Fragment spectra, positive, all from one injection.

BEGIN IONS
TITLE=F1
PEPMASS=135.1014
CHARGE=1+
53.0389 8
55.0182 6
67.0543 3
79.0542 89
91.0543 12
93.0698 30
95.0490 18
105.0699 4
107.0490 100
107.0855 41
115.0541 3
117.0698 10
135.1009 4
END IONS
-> Ion formula probably C6H15O3+. Elutes at 8.5 min.

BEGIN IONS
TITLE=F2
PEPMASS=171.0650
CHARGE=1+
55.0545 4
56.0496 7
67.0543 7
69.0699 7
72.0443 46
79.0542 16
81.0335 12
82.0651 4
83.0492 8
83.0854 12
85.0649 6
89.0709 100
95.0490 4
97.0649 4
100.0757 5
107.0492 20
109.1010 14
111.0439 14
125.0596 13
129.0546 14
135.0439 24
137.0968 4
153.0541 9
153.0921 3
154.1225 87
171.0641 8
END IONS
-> Likely formula C8H10O4 ([M+H]+, ion C8H11O4+). Much of the strong signal is not assigned to this ion. Elutes at 8.5 min.

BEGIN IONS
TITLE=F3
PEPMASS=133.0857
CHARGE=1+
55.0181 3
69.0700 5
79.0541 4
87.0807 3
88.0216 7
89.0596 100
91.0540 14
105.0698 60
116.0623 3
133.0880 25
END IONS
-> The ion is C6H13O3+. Estimated probability 0.99. Elutes at 8.5 min.
Possible structures (probability): Triethylene glycol, OCCOCCOCCO as [M+H-H2O]+ 0.30; Paraldehyde, CC1OC(C)OC(C)O1 as [M+H]+ 0.11; 9-Crown-3, C1COCCOCCO1 as [M+H]+ 0.07; none of these 0.52
Fragment ions: 69.0700 C5H9+; 89.0596 C4H9O2+

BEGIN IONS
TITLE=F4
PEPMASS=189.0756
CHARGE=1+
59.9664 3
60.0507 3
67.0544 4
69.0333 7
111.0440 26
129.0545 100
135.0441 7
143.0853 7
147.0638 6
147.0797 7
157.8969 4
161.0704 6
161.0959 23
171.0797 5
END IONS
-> Ion formula probably C8H13O5+. Estimated probability 0.57. Elutes at 8.5 min.
Fragment ions: 67.0544 C5H7+; 69.0333 C4H5O+; 111.0440 C6H7O2+; 129.0545 C6H9O3+; 135.0441 C8H7O2+

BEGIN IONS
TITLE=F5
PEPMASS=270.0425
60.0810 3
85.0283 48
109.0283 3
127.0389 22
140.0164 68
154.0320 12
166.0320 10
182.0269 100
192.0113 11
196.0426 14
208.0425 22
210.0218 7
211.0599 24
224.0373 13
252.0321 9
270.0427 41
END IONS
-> Tentatively 3-(5-acetamido-2-hydroxyphenyl)sulfanyl-2-oxopropanoic acid, CC(=O)Nc1ccc(O)c(SCC(=O)C(=O)O)c1 (C11H11NO5S, [M+H]+). Estimated probability 0.52. Elutes at 8.5 min.
Possible structures for C11H11NO5S [M+H]+ (probability): 3-(5-acetamido-2-hydroxyphenyl)sulfanyl-2-oxopropanoic acid, CC(=O)Nc1ccc(O)c(SCC(=O)C(=O)O)c1 0.52; none of these 0.48
Fragment ions: 85.0283 C4H5O2+; 127.0389 C6H7O3+; 140.0164 C6H6NOS+; 154.0320 C7H8NOS+; 166.0320 C8H8NOS+; 182.0269 C8H8NO2S+; 192.0113 C9H6NO2S+; 196.0426 C9H10NO2S+; 208.0425 C10H10NO2S+; 210.0218 C9H8NO3S+; 211.0599 C10H11O5+; 224.0373 C10H10NO3S+; 252.0321 C11H10NO4S+; 270.0427 C11H12NO5S+ precursor

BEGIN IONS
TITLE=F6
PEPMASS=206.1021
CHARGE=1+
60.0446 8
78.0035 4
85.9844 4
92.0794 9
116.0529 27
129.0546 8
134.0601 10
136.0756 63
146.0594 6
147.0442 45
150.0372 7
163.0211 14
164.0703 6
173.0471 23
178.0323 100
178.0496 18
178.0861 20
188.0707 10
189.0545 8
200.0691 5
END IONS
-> Ion formula probably C8H16NO5+. This ion alone may not settle the call. Elutes at 8.5 min.

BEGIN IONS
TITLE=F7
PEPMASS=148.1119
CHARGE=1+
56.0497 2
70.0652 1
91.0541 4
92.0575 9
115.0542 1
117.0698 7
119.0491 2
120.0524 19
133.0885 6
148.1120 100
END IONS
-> The ion is C10H14N+. Elutes at 8.5 min.

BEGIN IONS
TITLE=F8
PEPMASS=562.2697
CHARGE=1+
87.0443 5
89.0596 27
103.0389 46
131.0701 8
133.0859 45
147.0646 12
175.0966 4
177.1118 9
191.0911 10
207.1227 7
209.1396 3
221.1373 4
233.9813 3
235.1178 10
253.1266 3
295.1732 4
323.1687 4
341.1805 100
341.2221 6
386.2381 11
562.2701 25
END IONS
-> Neutral losses: C6H8O6 to 386.2381. Low-mass fragments fit 133.0859 C6H13O3+, 131.0701 C6H11O3+, 103.0389 C4H7O3+, 89.0596 C4H9O2+. Often a marker: 133.0859 (polyethylene glycol unit), 89.0596 (polyethylene glycol unit); isomers are possible. Elutes at 8.6 min.

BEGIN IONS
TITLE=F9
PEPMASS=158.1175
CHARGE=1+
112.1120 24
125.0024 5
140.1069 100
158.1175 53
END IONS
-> Likely formula C8H15NO2 ([M+H]+, ion C8H16NO2+). A better scan would help confirm this. Estimated probability 0.81. Elutes at 8.6 min.
Possible structures for C8H15NO2 [M+H]+ (probability): 1-[(2S)-2-hydroxypropyl]piperidin-2-one, CC(O)CN1CCCCC1=O 0.23; none of these 0.77
Fragment ions: 112.1120 C7H14N+; 140.1069 C8H14NO+; 158.1175 C8H16NO2+ precursor

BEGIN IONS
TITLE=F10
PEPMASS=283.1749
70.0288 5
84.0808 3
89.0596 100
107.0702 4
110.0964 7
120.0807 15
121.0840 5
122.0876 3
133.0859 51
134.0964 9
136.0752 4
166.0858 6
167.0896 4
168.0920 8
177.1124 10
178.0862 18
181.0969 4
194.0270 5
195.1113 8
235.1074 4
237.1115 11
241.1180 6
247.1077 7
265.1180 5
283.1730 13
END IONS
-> Low-mass fragments fit 134.0964 C9H12N+, 133.0859 C6H13O3+, 120.0807 C8H10N+, 110.0964 C7H12N+, 89.0596 C4H9O2+. Often a marker: 133.0859 (polyethylene glycol unit), 120.0807 (phenylalanine immonium), 89.0596 (polyethylene glycol unit); isomers are possible. Tentative formulas, best first: C12H27O7+ (31% of fragment height). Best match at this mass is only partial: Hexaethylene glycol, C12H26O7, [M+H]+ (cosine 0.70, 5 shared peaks). Elutes at 8.6 min.

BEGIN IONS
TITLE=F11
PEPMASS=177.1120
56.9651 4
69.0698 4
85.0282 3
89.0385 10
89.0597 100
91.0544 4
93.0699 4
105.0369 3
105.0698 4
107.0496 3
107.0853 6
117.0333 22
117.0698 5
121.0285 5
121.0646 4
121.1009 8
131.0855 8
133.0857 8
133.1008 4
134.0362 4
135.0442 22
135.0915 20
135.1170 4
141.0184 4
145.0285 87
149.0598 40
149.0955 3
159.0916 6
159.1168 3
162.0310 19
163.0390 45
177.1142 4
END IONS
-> The ion is C8H17O4+. Elutes at 8.6 min.

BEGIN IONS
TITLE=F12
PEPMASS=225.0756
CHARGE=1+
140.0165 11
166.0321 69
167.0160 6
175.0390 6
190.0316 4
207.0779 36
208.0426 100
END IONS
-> The ion is C11H13O5+. Much of the strong signal is not assigned to this ion. Elutes at 8.6 min.

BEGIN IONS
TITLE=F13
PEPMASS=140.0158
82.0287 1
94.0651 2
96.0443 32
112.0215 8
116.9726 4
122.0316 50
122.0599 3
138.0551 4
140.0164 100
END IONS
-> Ion formula probably C6H6NOS+. Elutes at 8.6 min.

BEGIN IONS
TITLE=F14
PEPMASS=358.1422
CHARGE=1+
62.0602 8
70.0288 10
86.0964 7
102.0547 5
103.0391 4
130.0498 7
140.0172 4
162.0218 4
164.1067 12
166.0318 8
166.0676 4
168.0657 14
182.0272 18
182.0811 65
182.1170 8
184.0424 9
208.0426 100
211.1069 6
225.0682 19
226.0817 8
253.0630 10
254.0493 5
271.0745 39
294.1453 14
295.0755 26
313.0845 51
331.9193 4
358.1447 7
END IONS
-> Neutral losses: C2H7N to 313.0845. Low-mass fragments fit 168.0657 C8H10NO3+, 164.1067 C10H14NO+, 130.0498 C5H8NO3+, 102.0547 C4H8NO2+, 86.0964 C5H12N+, 70.0288 C3H4NO+, 62.0602 C2H8NO+. Tentative formulas, best first: C15H24N3O5S+ (88% of fragment height). Elutes at 8.6 min.

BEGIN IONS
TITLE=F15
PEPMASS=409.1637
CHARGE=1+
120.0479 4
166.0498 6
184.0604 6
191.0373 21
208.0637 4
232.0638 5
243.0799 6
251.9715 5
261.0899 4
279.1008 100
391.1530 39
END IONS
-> Likely formula C16H28N2O8S ([M+H]+, ion C16H29N2O8S+). A better scan would help confirm this. Estimated probability 0.89. Elutes at 8.6 min.
Fragment ions: 166.0498 C8H8NO3+; 184.0604 C8H10NO4+; 191.0373 C7H11O4S+; 208.0637 C7H14NO4S+; 232.0638 C9H14NO4S+; 243.0799 C10H15N2O3S+; 261.0899 C10H17N2O4S+; 279.1008 C10H19N2O5S+; 391.1530 C16H27N2O7S+

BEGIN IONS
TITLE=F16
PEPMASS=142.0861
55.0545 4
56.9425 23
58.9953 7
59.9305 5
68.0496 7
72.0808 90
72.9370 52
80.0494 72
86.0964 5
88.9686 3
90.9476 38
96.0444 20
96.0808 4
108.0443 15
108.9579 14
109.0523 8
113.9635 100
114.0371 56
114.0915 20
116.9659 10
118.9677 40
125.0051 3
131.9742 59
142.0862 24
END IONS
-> Ion formula probably C7H12NO2+. Elutes at 8.7 min.

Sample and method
Organism: Homo sapiens
Sample metadata: treatment: nonsmokers; method: LC-MS/MS positive, data-dependent MS2 setting IE1; material: urine
Project: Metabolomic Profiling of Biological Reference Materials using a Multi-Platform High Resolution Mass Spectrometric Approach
